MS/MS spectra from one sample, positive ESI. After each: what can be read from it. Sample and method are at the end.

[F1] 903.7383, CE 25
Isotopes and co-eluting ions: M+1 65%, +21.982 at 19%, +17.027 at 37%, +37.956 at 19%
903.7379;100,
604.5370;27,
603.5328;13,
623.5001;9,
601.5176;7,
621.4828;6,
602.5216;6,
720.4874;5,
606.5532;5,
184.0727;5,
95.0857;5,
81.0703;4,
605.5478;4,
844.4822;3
Ion formula C57H100NaO6+; adduct and structure open. tR 4.1 min.

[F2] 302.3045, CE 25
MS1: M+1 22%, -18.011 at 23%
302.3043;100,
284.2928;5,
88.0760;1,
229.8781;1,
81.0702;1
Ion formula C18H40NO2+; adduct and structure open. A better scan would help confirm this. tR 4.3 min.

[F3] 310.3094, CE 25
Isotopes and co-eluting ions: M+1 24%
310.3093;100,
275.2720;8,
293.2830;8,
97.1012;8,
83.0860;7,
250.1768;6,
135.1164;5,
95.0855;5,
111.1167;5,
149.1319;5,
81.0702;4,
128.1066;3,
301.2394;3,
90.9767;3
Likely formula C20H39NO ([M+H]+, ion C20H40NO+). tR 4.2 min.
Peak assignments: 310.3093: C20H40NO+ (precursor); 149.1319: C11H17+; 135.1164: C10H15+; 128.1066: C7H14NO+; 111.1167: C8H15+; 97.1012: C7H13+; 95.0855: C7H11+; 83.0860: C6H11+; 81.0702: C6H9+

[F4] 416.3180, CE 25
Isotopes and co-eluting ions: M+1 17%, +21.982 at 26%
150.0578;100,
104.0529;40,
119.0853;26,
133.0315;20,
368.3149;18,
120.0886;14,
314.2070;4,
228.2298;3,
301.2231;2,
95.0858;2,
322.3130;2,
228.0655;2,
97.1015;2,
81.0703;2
Tentatively N-Stearoyl Methionine, CCCCCCCCCCCCCCCCCC(=O)NC(CCSC)C(=O)O or a related isomer (C23H45NO3S, [M+H]+). Class: Carboxylic acids and derivatives. tR 4.2 min.
Ranked candidates for C23H45NO3S [M+H]+: N-Stearoyl Methionine, CCCCCCCCCCCCCCCCCC(=O)NC(CCSC)C(=O)O: 62%; none of these: 38%
Peak assignments: 368.3149: C22H42NO3+ loss of CH4S; 150.0578: C5H12NO2S+; 133.0315: C5H9O2S+; 119.0853: C9H11+; 104.0529: C4H10NS+

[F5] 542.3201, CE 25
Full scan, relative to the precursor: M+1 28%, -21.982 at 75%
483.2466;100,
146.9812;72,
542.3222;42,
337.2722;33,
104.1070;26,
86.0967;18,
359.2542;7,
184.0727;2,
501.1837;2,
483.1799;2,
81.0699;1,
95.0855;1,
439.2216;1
Ion formula C26H50NNaO7P+; adduct and structure open. tR 4.2 min.
Peak assignments: 542.3222: C26H50NNaO7P+ (precursor); 337.2722: C19H38NaO3+; 146.9812: C2H5NaO4P+; 104.1070: C5H14NO+; 86.0967: C5H12N+

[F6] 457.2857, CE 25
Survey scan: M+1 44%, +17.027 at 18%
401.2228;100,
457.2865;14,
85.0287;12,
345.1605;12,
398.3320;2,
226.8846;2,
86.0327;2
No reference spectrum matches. Ranked ion formulas (unconfirmed): C30H37N2O2+, score 0.09. Small ions: 85.0287 C4H5O2+. tR 3.7 min.

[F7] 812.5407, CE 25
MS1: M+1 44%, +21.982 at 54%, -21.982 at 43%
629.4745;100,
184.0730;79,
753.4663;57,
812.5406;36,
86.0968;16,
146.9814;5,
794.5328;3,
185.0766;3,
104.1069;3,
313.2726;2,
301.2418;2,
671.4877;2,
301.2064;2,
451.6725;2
Likely formula C44H78NO10P ([M+H]+, ion C44H79NO10P+). Class: Glycerophospholipids. A better scan would help confirm this. tR 3.7 min.
Peak assignments: 812.5406: C44H79NO10P+ (precursor); 629.4745: C32H70O9P+; 184.0730: C5H15NO4P+; 86.0968: C5H12N+

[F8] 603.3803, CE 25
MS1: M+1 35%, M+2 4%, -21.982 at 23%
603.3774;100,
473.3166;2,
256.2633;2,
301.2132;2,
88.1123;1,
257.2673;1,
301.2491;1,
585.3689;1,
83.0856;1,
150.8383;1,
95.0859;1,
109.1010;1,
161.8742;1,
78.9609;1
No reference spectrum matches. Ranked ion formulas (unconfirmed): C37H51N2O5+, score 0.11. Small ions: 109.1010 C8H13+, 95.0859 C7H11+, 88.1123 C5H14N+, 83.0856 C6H11+. tR 4.0 min.

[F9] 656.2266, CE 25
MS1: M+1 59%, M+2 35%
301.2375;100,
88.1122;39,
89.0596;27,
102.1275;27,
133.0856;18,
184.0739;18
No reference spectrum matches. Ranked ion formulas (unconfirmed): C40H34NO8+, score 0.45. Small ions: 102.1275 C6H16N+, 89.0596 C4H9O2+, 88.1122 C5H14N+. Possible markers: 89.0596 (polyethylene glycol unit). tR 4.0 min.

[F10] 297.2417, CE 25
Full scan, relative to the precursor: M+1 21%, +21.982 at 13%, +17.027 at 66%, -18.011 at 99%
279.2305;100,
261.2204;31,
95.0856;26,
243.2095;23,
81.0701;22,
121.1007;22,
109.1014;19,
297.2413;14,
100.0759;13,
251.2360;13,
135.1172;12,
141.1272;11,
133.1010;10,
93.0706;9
Ion formula C18H33O3+; adduct and structure open. tR 3.9 min.

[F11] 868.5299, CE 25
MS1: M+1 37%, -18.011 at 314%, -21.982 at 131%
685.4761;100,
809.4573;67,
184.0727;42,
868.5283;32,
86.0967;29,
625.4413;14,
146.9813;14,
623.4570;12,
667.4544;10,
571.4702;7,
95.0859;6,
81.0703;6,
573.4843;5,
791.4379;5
Tentative composition C44H80NNaO12P+. tR 4.3 min.
Peak assignments: 868.5283: C44H80NNaO12P+ (precursor); 809.4573: C41H71NaO12P+ loss of C3H9N; 623.4570: C38H65NaO3P+; 573.4843: C35H66NaO4+; 571.4702: C35H64NaO4+; 146.9813: C2H5NaO4P+; 95.0859: C7H11+; 86.0967: C5H12N+; 81.0703: C6H9+

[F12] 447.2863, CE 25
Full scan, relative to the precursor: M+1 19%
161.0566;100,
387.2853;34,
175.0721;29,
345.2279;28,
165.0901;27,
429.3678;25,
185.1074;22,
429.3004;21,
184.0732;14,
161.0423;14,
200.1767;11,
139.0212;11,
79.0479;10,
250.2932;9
Ion formula C25H44KO4+; adduct and structure open. This ion alone may not settle the call. tR 4.1 min.

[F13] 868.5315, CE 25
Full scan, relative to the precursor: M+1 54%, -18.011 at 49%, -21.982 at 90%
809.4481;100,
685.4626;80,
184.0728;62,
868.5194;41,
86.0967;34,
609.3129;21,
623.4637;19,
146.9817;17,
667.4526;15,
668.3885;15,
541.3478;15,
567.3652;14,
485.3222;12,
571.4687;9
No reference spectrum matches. No formula scored well. Small ions: 86.0967 C5H12N+. tR 3.6 min.

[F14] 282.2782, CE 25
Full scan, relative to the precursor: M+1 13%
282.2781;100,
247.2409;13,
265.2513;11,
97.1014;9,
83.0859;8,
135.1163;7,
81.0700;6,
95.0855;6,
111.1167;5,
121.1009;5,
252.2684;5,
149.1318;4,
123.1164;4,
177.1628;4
Ion formula C18H36NO+; adduct and structure open. tR 4.2 min.
Peak assignments: 282.2781: C18H36NO+ (precursor); 252.2684: C17H34N+ loss of CH2O; 149.1318: C11H17+; 135.1163: C10H15+; 123.1164: C9H15+; 121.1009: C9H13+; 111.1167: C8H15+; 97.1014: C7H13+; 95.0855: C7H11+; 83.0859: C6H11+; 81.0700: C6H9+

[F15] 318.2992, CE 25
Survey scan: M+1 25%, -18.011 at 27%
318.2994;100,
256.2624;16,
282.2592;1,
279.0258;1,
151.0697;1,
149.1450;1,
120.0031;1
Tentative composition C18H40NO3+. tR 3.7 min.

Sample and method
Acquired on: Thermo Q Exactive Plus Orbitrap
Run type: pooled QC
Method: positive mode, reversed phase C18
This injection: material: Liver; chromatography: Reversed phase; ACQUITY UPLC CSH C18 (100 x 2.1mm,1.7um)
Title: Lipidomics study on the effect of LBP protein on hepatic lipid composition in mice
